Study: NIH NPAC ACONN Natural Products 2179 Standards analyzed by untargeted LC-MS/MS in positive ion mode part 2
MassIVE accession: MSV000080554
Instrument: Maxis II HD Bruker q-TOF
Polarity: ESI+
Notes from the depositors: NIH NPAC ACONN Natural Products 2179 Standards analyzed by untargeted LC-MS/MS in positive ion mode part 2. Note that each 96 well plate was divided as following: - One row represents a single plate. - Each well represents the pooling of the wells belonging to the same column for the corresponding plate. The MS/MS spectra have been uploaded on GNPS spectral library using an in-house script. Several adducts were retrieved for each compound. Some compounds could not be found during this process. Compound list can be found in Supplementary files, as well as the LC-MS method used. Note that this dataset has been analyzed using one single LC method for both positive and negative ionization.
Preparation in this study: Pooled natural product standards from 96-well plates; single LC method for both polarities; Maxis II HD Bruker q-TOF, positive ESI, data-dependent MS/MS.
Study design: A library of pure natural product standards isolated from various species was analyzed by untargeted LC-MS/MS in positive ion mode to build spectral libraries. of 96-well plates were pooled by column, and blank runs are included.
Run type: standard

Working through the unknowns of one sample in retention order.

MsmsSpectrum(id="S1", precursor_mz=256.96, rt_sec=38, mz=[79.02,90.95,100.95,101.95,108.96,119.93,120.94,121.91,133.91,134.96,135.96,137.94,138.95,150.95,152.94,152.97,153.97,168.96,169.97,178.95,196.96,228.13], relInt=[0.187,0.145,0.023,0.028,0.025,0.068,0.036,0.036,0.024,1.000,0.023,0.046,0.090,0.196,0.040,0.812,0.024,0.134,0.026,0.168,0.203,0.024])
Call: Likely inorganic or metal-containing ion. (p = 0.80)

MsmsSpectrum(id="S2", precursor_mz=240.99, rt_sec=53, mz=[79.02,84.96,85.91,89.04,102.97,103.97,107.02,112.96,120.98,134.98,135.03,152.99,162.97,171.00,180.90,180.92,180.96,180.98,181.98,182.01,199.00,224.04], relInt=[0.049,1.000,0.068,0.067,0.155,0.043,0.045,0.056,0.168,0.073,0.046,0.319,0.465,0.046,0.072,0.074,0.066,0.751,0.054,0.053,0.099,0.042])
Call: Likely inorganic or metal-containing ion. (p = 0.80)

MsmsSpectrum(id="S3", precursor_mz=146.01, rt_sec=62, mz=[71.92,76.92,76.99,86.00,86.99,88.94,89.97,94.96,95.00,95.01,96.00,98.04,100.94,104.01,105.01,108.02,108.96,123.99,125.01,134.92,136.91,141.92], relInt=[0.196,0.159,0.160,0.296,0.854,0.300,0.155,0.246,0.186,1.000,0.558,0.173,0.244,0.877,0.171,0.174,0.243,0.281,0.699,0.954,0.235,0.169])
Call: Likely inorganic or metal-containing ion. This scan alone may not settle the call. (p = 0.73)

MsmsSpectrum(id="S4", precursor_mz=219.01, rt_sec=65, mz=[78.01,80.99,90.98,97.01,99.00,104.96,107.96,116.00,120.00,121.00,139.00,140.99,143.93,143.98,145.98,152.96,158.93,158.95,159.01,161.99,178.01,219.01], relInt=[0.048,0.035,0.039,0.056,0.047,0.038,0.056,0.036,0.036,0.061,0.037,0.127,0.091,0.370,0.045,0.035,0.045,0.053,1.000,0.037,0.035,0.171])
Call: Likely inorganic or metal-containing ion. This scan alone may not settle the call. (p = 0.62)

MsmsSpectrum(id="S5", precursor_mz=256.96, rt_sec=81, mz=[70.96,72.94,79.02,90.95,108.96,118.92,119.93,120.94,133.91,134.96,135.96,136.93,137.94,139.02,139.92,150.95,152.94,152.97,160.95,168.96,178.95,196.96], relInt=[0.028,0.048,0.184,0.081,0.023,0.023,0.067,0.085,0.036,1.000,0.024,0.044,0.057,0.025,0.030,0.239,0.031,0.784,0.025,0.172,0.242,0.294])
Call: Likely inorganic or metal-containing ion. (p = 0.80)

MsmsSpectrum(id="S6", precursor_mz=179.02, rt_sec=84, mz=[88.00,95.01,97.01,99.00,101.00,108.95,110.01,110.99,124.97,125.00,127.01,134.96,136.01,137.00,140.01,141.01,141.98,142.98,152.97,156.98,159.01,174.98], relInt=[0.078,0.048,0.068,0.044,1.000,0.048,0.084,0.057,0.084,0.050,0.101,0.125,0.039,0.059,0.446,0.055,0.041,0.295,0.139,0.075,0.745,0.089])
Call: Best ion formula, uncertain: C4H12NaO2S2+. This scan alone may not settle the call.

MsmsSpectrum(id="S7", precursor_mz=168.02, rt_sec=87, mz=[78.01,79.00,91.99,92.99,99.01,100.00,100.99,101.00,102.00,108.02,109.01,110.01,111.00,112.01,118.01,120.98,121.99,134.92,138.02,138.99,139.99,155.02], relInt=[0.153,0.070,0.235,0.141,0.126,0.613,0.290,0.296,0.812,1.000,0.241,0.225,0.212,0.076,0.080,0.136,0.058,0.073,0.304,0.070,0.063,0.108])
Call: Probably not a sample metabolite as such: magnesium adduct ion, MgC5H8N2OS+. (p = 0.67)

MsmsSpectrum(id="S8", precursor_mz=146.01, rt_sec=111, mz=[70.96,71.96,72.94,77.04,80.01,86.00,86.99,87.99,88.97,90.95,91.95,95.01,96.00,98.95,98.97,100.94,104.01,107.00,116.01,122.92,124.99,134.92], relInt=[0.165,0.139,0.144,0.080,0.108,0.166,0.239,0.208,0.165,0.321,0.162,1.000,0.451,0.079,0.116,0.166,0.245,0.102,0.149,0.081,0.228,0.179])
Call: Likely inorganic or metal-containing ion. This scan alone may not settle the call. (p = 0.65)

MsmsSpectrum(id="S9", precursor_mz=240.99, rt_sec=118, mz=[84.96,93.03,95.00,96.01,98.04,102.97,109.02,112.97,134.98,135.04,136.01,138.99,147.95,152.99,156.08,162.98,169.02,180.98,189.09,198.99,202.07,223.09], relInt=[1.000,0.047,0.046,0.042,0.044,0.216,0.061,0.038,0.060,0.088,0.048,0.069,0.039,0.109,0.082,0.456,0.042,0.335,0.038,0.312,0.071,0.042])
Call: Likely inorganic or metal-containing ion. This scan alone may not settle the call. (p = 0.75)

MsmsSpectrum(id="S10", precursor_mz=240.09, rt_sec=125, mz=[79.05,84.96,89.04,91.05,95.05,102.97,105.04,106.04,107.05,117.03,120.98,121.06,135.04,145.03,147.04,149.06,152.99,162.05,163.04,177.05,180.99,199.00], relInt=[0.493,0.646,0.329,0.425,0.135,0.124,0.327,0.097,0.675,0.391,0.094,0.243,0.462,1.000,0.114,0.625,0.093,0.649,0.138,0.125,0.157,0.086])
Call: Best ion formula, uncertain: C11H14NO5+. (p = 0.83)

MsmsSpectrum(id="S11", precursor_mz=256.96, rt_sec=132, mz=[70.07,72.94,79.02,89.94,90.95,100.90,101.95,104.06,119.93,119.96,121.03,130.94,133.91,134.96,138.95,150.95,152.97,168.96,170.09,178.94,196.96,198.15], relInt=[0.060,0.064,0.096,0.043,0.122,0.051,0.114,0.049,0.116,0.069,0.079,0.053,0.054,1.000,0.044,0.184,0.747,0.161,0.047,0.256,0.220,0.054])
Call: Likely inorganic or metal-containing ion. (p = 0.80)

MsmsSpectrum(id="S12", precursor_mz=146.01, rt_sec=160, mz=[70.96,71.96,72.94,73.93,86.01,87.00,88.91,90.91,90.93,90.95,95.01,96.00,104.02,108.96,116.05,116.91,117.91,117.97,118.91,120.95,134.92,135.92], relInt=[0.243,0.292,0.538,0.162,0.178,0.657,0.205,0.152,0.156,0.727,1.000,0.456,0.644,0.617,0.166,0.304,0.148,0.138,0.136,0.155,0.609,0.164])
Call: Likely inorganic or metal-containing ion. This scan alone may not settle the call. (p = 0.77)

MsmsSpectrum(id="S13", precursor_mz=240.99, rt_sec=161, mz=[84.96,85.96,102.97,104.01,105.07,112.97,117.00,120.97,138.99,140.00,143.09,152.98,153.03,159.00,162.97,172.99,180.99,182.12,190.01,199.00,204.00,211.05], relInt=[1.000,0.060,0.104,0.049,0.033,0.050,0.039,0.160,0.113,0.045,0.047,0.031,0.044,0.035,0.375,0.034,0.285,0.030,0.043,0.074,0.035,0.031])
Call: Likely inorganic or metal-containing ion. (p = 0.80)

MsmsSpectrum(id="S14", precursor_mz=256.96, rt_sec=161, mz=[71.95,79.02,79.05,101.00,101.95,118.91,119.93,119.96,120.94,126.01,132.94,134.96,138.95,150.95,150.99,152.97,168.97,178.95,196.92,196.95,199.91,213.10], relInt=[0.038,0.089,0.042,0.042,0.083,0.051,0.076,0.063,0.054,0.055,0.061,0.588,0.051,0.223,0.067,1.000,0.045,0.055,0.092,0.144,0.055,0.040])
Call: Likely inorganic or metal-containing ion. This scan alone may not settle the call. (p = 0.74)

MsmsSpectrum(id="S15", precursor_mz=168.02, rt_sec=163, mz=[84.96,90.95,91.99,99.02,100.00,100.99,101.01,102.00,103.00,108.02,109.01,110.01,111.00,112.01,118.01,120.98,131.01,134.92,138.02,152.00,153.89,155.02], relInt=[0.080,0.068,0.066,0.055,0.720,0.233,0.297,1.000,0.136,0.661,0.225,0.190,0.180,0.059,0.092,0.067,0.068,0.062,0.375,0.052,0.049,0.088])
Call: Probably not a sample metabolite as such: magnesium adduct ion, MgC5H8N2OS+. (p = 0.67)

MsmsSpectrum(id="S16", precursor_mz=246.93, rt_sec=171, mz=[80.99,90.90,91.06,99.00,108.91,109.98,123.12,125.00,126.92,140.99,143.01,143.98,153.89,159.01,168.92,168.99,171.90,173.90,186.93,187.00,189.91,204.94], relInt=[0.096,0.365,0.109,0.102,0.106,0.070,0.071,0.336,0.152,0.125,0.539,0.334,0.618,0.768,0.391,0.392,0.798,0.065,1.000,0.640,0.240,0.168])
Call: Likely inorganic or metal-containing ion. This scan alone may not settle the call. (p = 0.73)

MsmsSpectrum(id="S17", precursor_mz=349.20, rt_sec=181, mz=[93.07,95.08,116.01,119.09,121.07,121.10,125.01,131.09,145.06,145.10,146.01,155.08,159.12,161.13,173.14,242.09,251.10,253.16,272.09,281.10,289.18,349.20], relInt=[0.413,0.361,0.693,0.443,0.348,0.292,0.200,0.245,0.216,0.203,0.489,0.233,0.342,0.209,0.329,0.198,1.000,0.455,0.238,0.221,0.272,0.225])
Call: C20H29O5+; most likely C20H28O5 as [M+H]+. No structure assigned. (p = 0.83).
Candidates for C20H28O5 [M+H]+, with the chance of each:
COC(=O)C1(C)CCCC2(C)C(=O)CCC3C(=O)C=C(CCC21)C3O (0.22)
other (0.78)

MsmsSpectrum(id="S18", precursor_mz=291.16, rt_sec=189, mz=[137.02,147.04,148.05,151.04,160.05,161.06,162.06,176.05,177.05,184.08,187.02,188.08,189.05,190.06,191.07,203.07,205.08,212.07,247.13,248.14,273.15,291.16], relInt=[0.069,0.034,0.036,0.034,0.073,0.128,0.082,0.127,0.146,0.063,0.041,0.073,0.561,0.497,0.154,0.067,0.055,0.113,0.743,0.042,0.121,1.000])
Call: C17H23O4+; most likely C17H22O4 as [M+H]+. No structure assigned. (p = 0.73)

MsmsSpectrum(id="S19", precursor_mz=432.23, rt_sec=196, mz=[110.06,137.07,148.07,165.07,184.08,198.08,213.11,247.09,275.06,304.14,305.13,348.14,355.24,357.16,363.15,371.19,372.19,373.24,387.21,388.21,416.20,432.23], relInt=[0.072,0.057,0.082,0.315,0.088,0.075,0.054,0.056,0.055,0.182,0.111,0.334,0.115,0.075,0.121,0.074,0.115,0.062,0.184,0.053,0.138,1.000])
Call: Best ion formula, uncertain: C26H30N3O3+. (p = 0.87)

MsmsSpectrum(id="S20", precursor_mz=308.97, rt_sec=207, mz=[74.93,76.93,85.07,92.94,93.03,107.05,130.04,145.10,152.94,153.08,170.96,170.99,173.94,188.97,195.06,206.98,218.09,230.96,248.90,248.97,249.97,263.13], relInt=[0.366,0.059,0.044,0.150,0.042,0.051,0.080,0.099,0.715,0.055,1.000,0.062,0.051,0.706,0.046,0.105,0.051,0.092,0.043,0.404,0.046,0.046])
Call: Likely inorganic or metal-containing ion. (p = 0.80)

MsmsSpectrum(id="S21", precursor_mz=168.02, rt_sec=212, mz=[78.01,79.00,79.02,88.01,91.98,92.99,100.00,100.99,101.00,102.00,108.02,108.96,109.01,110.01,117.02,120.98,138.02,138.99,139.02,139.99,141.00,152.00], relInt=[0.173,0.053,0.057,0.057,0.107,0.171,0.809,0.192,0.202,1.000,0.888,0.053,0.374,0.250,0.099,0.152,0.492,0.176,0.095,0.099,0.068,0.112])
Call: Probably not a sample metabolite as such: magnesium adduct ion, MgC5H8N2OS+. (p = 0.67)

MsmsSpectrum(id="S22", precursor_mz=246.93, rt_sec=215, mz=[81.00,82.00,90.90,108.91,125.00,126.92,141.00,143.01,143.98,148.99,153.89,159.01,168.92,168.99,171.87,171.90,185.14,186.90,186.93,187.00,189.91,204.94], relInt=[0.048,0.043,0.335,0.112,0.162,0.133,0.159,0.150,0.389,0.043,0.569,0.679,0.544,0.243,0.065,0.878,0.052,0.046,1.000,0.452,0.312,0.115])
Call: Likely inorganic or metal-containing ion. This scan alone may not settle the call. (p = 0.78)
